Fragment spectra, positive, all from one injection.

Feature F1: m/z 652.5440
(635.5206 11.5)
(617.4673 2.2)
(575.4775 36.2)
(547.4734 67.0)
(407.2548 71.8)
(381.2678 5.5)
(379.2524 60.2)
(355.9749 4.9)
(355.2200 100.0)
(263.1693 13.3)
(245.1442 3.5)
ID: Composition C39H74NO6+; not identified further. A better scan would help confirm this. Much of the strong signal is not assigned to this ion. tR 3640 s.

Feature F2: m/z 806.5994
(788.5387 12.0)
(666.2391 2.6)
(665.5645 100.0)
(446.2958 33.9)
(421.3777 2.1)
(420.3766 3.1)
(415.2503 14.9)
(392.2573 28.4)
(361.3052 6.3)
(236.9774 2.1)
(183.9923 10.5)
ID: Ion formula probably C47H85NO7P+. A better scan would help confirm this. tR 3645 s.

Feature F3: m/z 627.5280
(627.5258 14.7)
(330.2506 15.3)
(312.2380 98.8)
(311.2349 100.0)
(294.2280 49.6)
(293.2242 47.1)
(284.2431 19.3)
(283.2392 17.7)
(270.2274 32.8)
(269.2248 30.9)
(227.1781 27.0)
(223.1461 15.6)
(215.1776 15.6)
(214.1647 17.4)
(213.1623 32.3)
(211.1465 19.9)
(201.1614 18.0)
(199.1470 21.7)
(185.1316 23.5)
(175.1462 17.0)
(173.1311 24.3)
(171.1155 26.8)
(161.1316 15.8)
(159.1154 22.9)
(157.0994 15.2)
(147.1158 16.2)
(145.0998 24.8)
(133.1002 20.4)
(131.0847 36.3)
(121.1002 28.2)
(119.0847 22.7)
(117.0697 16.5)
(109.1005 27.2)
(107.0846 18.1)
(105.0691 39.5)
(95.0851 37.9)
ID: Ion formula probably C41H71O4+. tR 3625 s.
Peaks: 95.0851 = C7H11+ | 105.0691 = C8H9+ | 107.0846 = C8H11+ | 109.1005 = C8H13+ | 117.0697 = C9H9+ | 119.0847 = C9H11+ | 121.1002 = C9H13+ | 131.0847 = C10H11+ | 133.1002 = C10H13+ | 145.0998 = C11H13+ | 147.1158 = C11H15+ | 157.0994 = C12H13+ | 159.1154 = C12H15+ | 161.1316 = C12H17+ | 171.1155 = C13H15+ | 173.1311 = C13H17+ | 175.1462 = C13H19+ | 185.1316 = C14H17+ | 199.1470 = C15H19+ | 211.1465 = C16H19+ | 213.1623 = C16H21+ | 215.1776 = C16H23+ | 223.1461 = C17H19+ | 227.1781 = C17H23+ | 269.2248 = C20H29+ | 283.2392 = C21H31+ | 293.2242 = C22H29+ | 311.2349 = C22H31O+ | 627.5258 = C41H71O4+ (precursor)

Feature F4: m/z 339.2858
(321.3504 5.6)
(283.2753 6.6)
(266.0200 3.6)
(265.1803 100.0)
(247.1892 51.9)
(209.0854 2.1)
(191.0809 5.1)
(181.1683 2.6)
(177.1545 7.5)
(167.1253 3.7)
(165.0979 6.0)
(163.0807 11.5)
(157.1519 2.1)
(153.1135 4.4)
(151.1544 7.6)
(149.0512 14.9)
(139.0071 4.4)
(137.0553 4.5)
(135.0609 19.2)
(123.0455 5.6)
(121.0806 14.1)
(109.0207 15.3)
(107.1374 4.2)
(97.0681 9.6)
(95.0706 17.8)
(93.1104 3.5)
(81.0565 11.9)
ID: Composition C21H39O3+; not identified further. A better scan would help confirm this. Much of the strong signal is not assigned to this ion. tR 3635 s.

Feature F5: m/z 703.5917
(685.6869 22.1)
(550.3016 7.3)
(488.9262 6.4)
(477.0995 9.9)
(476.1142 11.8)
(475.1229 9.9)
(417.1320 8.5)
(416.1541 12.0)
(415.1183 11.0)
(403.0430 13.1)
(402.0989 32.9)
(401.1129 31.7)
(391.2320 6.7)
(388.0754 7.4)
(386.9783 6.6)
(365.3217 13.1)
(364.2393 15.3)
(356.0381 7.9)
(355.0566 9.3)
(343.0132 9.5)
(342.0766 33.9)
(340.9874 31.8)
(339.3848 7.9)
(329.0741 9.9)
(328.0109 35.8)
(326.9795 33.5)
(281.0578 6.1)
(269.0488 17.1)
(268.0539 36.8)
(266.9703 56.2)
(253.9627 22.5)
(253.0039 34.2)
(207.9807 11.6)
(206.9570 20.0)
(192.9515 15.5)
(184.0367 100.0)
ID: Ion formula probably C43H79N2O5+. This ion alone may not settle the call. Much of the strong signal is not assigned to this ion. tR 3662 s.

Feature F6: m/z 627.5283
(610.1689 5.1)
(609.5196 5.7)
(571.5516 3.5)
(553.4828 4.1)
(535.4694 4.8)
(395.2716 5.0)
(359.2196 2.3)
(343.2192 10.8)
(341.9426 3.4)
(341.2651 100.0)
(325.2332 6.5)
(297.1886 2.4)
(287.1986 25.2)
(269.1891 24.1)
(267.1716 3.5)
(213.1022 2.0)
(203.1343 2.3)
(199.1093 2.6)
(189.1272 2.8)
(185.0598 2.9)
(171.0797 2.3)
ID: Ion formula probably C41H71O4+. tR 3660 s.
Peaks: 269.1891 = C19H25O+ | 287.1986 = C19H27O2+ | 341.2651 = C20H37O4+ | 535.4694 = C34H63O4+ (C7H8 lost) | 609.5196 = C41H69O3+ (H2O lost)

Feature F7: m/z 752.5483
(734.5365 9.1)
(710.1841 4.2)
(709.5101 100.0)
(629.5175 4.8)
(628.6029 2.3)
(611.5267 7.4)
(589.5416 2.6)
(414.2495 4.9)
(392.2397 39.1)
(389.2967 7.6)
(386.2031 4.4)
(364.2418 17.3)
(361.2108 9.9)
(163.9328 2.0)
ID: No confident formula. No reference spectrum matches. tR 3621 s.

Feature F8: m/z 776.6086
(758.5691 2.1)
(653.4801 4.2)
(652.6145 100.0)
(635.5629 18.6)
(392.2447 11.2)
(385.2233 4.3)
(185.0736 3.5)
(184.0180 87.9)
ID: Ion formula probably C43H87NO8P+. tR 3651 s.

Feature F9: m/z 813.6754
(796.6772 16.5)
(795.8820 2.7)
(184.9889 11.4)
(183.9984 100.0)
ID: A weak lead: SM 42:2;O2, C47H93N2O6P, [M+H]+. This ion alone may not settle the call. tR 3632 s.
Peaks: 183.9984 = C3H7NO6P+

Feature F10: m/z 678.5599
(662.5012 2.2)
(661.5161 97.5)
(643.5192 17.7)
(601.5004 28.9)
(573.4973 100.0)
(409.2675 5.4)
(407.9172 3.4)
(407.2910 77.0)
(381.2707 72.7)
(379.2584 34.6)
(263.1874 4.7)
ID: Composition C41H76NO6+; not identified further. A better scan would help confirm this. Much of the strong signal is not assigned to this ion. tR 3658 s.

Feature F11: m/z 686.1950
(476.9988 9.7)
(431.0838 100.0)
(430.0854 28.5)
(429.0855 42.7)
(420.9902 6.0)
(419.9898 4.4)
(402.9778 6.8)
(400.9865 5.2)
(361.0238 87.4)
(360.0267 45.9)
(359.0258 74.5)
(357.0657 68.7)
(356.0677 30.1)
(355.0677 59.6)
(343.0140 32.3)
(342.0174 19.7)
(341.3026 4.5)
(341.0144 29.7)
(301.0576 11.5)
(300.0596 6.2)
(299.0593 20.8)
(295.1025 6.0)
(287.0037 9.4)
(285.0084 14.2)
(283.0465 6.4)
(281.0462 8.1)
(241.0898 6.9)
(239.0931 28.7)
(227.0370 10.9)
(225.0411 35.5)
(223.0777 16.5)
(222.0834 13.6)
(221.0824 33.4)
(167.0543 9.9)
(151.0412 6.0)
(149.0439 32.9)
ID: Reads as siloxane background ion. tR 3626 s.

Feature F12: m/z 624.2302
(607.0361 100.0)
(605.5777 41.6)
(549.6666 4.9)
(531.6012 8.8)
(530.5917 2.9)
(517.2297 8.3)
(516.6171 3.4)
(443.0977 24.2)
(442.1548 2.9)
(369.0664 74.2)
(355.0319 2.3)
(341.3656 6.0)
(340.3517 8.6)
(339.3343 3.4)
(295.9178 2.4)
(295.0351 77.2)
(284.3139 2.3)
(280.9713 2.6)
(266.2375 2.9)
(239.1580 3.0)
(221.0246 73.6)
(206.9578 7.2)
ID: Reads as siloxane background ion. A better scan would help confirm this. tR 3663 s.

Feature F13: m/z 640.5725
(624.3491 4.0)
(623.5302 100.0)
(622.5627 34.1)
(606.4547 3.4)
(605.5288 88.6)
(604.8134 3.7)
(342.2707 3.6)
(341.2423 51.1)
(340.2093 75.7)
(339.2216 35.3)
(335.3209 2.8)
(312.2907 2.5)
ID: Ion formula probably C39H76NO5+. The selected precursor is its M+2 isotope peak. tR 3654 s.

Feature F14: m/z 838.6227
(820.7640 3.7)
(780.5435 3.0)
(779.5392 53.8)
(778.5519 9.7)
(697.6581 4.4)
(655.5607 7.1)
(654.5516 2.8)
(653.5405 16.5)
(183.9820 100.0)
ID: Ion formula probably C46H90NNaO8P+. Much of the strong signal is not assigned to this ion. tR 3628 s.

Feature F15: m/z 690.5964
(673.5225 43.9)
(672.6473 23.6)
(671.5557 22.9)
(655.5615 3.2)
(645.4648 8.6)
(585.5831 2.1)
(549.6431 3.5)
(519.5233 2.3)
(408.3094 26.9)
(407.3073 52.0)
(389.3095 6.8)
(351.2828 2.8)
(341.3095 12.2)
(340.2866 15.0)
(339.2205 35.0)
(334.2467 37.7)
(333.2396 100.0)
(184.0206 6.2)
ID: Ion formula probably C43H80NO5+. tR 3661 s.

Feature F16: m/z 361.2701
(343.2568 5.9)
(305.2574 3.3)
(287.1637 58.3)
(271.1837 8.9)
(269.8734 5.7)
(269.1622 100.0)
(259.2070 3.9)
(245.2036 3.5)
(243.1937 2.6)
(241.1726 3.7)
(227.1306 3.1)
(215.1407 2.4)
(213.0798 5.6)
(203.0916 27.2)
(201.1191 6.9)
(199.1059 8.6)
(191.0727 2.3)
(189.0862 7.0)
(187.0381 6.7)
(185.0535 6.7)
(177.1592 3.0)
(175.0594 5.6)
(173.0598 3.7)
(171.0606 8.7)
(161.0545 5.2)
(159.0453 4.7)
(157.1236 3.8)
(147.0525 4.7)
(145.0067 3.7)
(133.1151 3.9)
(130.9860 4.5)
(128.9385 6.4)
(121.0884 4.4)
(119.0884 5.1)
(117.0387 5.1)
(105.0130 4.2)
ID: Ion formula probably C23H37O3+. A better scan would help confirm this. Much of the strong signal is not assigned to this ion. tR 3663 s.

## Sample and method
Organism or sample type: Mus musculus
Preparation in this study: Modified Folch chloroform-methanol-water extraction; lipid layer in methanol; nanoUPLC HSS T3 column, 90 min gradient; Velos Orbitrap, HCD and CID, positive mode.
Run details: strain: C57BL/6J; material: lung; method: LC-MS/MS lipidomics, HSS T3 column, Velos Orbitrap, positive mode
Title: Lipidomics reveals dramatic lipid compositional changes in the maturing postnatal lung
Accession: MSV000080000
